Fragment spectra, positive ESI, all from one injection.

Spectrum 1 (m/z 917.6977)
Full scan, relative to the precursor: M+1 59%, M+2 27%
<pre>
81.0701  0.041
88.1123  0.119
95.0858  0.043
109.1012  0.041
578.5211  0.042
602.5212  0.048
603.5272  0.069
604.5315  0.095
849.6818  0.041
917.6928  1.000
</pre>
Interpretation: Small ions: 109.1012 C8H13+, 95.0858 C7H11+, 88.1123 C5H14N+, 81.0701 C6H9+. RT 953 s. CE 25.

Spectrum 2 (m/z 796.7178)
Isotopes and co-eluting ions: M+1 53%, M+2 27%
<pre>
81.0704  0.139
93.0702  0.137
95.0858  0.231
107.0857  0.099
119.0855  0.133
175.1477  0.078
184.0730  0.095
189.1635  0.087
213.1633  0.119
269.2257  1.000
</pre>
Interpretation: Small ions: 119.0855 C9H11+, 107.0857 C8H11+, 95.0858 C7H11+, 93.0702 C7H9+, 81.0704 C6H9+. RT 951 s. CE 25.

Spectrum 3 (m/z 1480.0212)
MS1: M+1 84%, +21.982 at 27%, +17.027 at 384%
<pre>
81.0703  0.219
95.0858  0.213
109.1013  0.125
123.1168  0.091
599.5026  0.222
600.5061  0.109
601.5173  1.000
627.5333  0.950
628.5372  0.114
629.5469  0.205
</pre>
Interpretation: Best ion formula, uncertain: C83H149O17P2+. Some main peaks are unassigned, so the spectrum may be mixed. RT 951 s. CE 25.

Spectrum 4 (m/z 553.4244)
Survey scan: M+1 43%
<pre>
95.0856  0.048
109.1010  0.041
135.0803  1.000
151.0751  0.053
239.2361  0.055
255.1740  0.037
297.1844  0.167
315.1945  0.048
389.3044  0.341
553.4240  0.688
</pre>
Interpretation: Best ion formula, uncertain: C36H57O4+. RT 942 s. CE 25.
Fragment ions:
- 95.0856 C7H11+
- 109.1010 C8H13+
- 135.0803 C9H11O+
- 151.0751 C9H11O2+
- 297.1844 C20H25O2+
- 389.3044 C25H41O3+
- 553.4240 C36H57O4+ precursor

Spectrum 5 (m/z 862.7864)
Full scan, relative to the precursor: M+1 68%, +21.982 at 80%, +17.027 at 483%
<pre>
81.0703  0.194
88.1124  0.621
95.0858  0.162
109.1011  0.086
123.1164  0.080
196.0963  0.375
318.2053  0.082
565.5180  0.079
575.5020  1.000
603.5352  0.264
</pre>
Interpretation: Best ion formula, uncertain: C54H104NO6+. Class: Glycerolipids. RT 946 s. CE 25.
Fragment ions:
- 81.0703 C6H9+
- 95.0858 C7H11+
- 109.1011 C8H13+
- 123.1164 C9H15+
- 196.0963 C10H14NO3+
- 565.5180 C36H69O4+
- 575.5020 C37H67O4+
- 603.5352 C39H71O4+

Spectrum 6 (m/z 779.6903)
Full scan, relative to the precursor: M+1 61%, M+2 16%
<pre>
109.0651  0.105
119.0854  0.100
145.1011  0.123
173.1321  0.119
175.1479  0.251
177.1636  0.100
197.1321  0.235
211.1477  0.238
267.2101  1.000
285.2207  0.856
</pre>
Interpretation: Best ion formula, uncertain: C48H92NO6+. RT 963 s. CE 25.

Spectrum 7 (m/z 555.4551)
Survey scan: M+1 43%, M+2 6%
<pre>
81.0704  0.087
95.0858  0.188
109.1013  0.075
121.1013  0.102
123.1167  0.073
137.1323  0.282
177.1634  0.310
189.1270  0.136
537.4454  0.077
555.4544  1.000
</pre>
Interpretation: Losses from the precursor: H2O to 537.4454. Formula candidates: C40H59O+ (84% of fragment height); C32H63N2O3S+ (92% of fragment height). If C40H59O+: main product ions: 537.4454 C40H57+, 189.1270 C13H17O+, 177.1634 C13H21+, 137.1323 C10H17+, 123.1167 C9H15+, 121.1013 C9H13+, 109.1013 C8H13+, 95.0858 C7H11+, 81.0704 C6H9+. RT 965 s. CE 25.

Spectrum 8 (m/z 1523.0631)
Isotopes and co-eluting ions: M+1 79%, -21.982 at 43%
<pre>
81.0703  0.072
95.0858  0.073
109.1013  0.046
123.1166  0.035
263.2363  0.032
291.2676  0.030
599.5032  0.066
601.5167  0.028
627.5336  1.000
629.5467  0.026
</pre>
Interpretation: Best ion formula, uncertain: C85H154NO17P2+. Some main peaks are unassigned, so the spectrum may be mixed. RT 961 s. CE 25.

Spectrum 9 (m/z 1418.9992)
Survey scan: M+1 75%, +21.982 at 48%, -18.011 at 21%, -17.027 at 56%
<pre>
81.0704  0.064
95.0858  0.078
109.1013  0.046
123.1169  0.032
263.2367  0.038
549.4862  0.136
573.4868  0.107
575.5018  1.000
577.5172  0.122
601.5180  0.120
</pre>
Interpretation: Ion formula C77H146NO17P2+; adduct and structure open. Some main peaks are unassigned, so the spectrum may be mixed. RT 947 s. CE 25.

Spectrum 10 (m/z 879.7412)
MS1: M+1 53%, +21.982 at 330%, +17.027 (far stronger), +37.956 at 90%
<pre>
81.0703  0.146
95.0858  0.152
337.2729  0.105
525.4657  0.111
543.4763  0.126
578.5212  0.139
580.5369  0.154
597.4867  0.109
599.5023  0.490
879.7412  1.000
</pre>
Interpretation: Best ion formula, uncertain: C57H99O6+. RT 954 s. CE 25.
Fragment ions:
- 81.0703 C6H9+
- 95.0858 C7H11+
- 337.2729 C21H37O3+
- 525.4657 C36H61O2+
- 543.4763 C36H63O3+
- 597.4867 C39H65O4+
- 599.5023 C39H67O4+
- 879.7412 C57H99O6+ precursor

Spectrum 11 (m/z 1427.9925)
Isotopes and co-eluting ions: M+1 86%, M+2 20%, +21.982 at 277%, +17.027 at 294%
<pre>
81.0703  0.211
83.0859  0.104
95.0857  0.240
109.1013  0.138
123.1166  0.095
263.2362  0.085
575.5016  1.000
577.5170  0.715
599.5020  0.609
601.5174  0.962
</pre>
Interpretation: Ion formula C79H145O17P2+; adduct and structure open. Some main peaks are unassigned, so the spectrum may be mixed. RT 947 s. CE 25.

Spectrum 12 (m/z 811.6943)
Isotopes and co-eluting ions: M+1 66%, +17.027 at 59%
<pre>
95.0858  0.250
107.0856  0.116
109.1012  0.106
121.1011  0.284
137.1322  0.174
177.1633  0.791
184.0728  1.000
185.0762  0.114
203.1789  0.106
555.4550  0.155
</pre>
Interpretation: Small ions: 137.1322 C10H17+, 121.1011 C9H13+, 109.1012 C8H13+, 107.0856 C8H11+, 95.0858 C7H11+. RT 947 s. CE 25.

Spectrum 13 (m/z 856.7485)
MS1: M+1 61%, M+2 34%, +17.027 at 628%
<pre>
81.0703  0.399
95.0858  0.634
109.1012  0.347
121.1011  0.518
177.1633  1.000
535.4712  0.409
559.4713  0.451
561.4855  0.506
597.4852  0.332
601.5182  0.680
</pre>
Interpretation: Small ions: 121.1011 C9H13+, 109.1012 C8H13+, 95.0858 C7H11+, 81.0703 C6H9+. RT 949 s. CE 25.

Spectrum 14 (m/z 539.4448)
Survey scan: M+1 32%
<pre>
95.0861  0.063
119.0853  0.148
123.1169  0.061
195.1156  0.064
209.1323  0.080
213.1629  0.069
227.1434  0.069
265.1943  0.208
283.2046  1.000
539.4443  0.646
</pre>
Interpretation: Best ion formula, uncertain: C36H59O3+. RT 949 s. CE 25.

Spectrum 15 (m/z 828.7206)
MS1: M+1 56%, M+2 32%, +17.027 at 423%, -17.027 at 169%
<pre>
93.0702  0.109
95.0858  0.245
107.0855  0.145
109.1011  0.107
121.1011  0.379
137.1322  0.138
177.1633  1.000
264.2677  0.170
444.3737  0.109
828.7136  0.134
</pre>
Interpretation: Small ions: 137.1322 C10H17+, 121.1011 C9H13+, 109.1011 C8H13+, 107.0855 C8H11+, 95.0858 C7H11+, 93.0702 C7H9+. RT 947 s. CE 25.

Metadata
Organism or sample type: Mus musculus
Instrument: Thermo Q Exactive Plus Orbitrap
Method: positive mode, reversed phase C18
Treatment: 24 h fasting then N-acetylcysteine
Genotype: wild type
Time: 3 h NAC
Material: liver
Run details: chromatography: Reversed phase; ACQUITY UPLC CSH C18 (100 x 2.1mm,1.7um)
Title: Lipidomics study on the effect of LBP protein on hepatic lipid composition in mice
